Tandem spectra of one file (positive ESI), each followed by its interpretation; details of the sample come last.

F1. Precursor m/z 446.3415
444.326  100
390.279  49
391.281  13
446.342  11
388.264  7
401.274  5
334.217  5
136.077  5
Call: Precursor loses C4H8 to 390.279. Formula candidates: C31H44NO+ (56% of fragment height). Under C31H44NO+: fragments: 390.279 C27H36NO+, 388.264 C27H34NO+, 334.217 C23H28NO+, 136.077 C8H10NO+. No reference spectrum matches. It comes off at 10.7 min.

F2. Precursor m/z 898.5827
625.519  100
626.521  42
339.289  17 [C21H39O3+]
220.037  7 [C7H11NO5P+]
627.529  7
176.091  6 [C7H14NO4+]
844.554  6
184.074  5 [C5H15NO4P+]
898.573  5 [precursor]
158.080  4
Call: Tentative composition C48H85NO12P+. It comes off at 11.0 min.

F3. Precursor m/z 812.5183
675.535  100 [C43H72NaO4+]
184.073  50
671.501  47 [C43H68NaO4+]
812.519  45 [precursor]
676.536  32
769.479  30 [C43H71NaO8P+]
164.007  28
672.504  25
389.305  24 [C25H41O3+]
770.483  15
649.517  14
120.968  12
330.279  10 [C22H36NO+]
650.523  9
809.486  8
673.511  7
809.584  6
810.586  6
Call: Tentative composition C45H76NNaO8P+. It comes off at 11.6 min.

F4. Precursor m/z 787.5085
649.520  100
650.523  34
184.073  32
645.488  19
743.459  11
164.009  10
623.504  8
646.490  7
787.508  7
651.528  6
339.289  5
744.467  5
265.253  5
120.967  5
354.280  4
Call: Tentative composition C43H74NNaO8P+. The selected precursor is its M+1 isotope peak. It comes off at 11.6 min.

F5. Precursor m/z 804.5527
184.073  100 [C5H15NO4P+]
802.535  12
804.551  11 [precursor]
146.981  11
619.471  10
743.463  7
185.076  6
620.473  5
Call: Likely the lipid PC 38:7 (C46H78NO8P, [M+H]+). It comes off at 10.9 min.

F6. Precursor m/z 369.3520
147.117  100 [C11H15+]
161.132  72 [C12H17+]
369.350  65 [precursor]
175.149  42 [C13H19+]
135.116  40 [C10H15+]
109.101  32 [C8H13+]
133.101  28 [C10H13+]
149.132  24 [C11H17+]
121.101  23 [C9H13+]
201.165  22
105.070  22 [C8H9+]
107.087  21
123.117  19 [C9H15+]
159.117  18 [C12H15+]
95.086  17 [C7H11+]
215.180  16 [C16H23+]
119.085  16 [C9H11+]
173.132  13 [C13H17+]
Call: Tentatively 5beta-cholestane-3alpha,7alpha-diol, CC(C)CCCC(C)C1CCC2C3C(O)CC4CC(O)CCC4(C)C3CCC12C or a related isomer (C27H48O2, [M+H-2H2O]+). Class: Steroids and steroid derivatives. It comes off at 11.0 min.
Structure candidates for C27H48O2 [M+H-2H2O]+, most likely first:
- 5-beta-cholestan-3-beta,6-beta-diol, CC(C)CCCC(C)C1CCC2C3CC(O)C4CC(O)CCC4(C)C3CCC12C (13%)
- CC(C)CCCC(C)C1CCC2C3CCC4CC(O)CC(O)C4(C)C3CCC12C (6%)
- 5beta-cholestane-3alpha,7alpha-diol, CC(C)CCCC(C)C1CCC2C3C(O)CC4CC(O)CCC4(C)C3CCC12C (5%)
- 5alpha-Hydroxycholesterol, CC(C)CCCC(C)C1CCC2C3CCC4(O)CC(O)CCC4(C)C3CCC12C (5%)
- other (71%)

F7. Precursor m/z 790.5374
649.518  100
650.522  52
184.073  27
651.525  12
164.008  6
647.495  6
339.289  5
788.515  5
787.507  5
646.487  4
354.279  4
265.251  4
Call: Composition C45H77NO8P+; not identified further. It comes off at 13.0 min.

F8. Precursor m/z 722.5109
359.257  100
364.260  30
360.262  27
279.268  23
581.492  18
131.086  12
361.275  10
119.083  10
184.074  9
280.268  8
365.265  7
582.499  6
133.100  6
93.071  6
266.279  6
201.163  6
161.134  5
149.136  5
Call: Precursor loses C2H8NO4P to 581.492. Small ions: 131.086 C10H11+. No formula scored well. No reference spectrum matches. It comes off at 11.5 min.

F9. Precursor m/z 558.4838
558.486  100 [precursor]
262.253  47 [C18H32N+]
264.269  32 [C18H34N+]
250.249  6
Call: A weak lead: Cer 34:2;O2, C34H65NO3, [M+Na]+. Another ion of the same compound would help confirm this. It comes off at 11.0 min.

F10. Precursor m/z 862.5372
721.517  100 [C47H70NaO4+]
862.536  100 [precursor]
164.008  61 [C2H8NNaO4P+]
722.520  56
819.493  52 [C47H73NaO8P+]
820.498  27
699.538  24 [C47H71O4+]
120.966  24
723.525  17
700.537  12
184.073  10
821.500  8
487.221  7 [C25H37NaO6P+]
739.528  7
509.262  4
145.998  4 [C2H6NNaO3P+]
Call: Tentative composition C49H78NNaO8P+. Class: Glycerophospholipids. It comes off at 10.8 min.

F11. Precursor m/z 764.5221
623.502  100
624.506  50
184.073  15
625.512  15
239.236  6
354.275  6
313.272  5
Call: Composition C43H75NO8P+; not identified further. It comes off at 11.9 min.

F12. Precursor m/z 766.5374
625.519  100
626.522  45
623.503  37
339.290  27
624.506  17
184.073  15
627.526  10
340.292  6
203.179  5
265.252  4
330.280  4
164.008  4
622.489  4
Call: Composition C43H77NO8P+; not identified further. It comes off at 13.1 min.

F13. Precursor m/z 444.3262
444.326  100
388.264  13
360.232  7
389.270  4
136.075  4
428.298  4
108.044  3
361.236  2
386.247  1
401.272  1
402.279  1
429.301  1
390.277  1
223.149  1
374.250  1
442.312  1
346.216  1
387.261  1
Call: Precursor loses C4H8 to 388.264. Small ions: 108.044 C6H6NO+. No formula scored well. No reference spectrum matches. It comes off at 10.6 min.

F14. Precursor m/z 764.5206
184.074  100 [C5H15NO4P+]
623.504  84 [C41H67O4+]
621.487  73
624.506  36
622.492  33
620.472  14
761.494  10
164.008  8
625.513  8
718.453  7
185.076  6
313.274  5 [C19H37O3+]
133.102  5 [C10H13+]
Call: Composition C43H75NO8P+; not identified further. Class: Glycerophospholipids. A better scan would help confirm this. It comes off at 10.4 min.

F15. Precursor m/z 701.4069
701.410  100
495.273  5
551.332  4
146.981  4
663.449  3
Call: Tentative composition C42H63KO4P+. Another ion of the same compound would help confirm this. It comes off at 11.8 min.

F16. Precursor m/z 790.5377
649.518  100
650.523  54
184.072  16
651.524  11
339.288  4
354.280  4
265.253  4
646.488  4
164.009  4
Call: Composition C45H77NO8P+; not identified further. It comes off at 12.2 min.

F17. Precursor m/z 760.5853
623.503  100
184.073  44 [C5H15NO4P+]
624.507  32
337.273  27 [C21H37O3+]
330.279  5 [C22H36NO+]
203.179  5 [C15H23+]
263.236  5 [C18H31O+]
338.276  4
760.584  4 [precursor]
Call: Tentative composition C42H83NO8P+. Class: Glycerophospholipids. It comes off at 10.6 min.

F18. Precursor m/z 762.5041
184.074  100
623.504  33
624.508  14
760.585  14
762.507  10 [precursor]
164.009  8 [C2H8NNaO4P+]
185.077  6
621.485  6 [C39H66NaO4+]
719.463  5 [C39H69NaO8P+]
599.506  4 [C39H67O4+]
Call: Tentative composition C41H74NNaO8P+. Class: Glycerophospholipids. It comes off at 11.1 min.

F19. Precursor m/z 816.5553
675.534  100
676.537  48
184.073  33 [C5H15NO4P+]
389.305  24 [C25H41O3+]
672.503  9
677.536  8
813.526  7
330.279  7 [C22H36NO+]
203.180  7 [C15H23+]
119.086  6 [C9H11+]
770.477  5
671.498  5
133.102  5 [C10H13+]
164.007  4
Call: Tentative composition C47H79NO8P+. It comes off at 11.5 min.

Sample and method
Source given for the study: food metagenome
Instrument: maXis
Extract: ethanol
Food type: Mouse
Method: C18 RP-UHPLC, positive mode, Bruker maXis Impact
Material: adult mouse; meat
Setting: food
Title: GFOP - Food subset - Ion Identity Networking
Tags: GFOP, Food, FoodOmics, untargeted metabolomics
MassIVE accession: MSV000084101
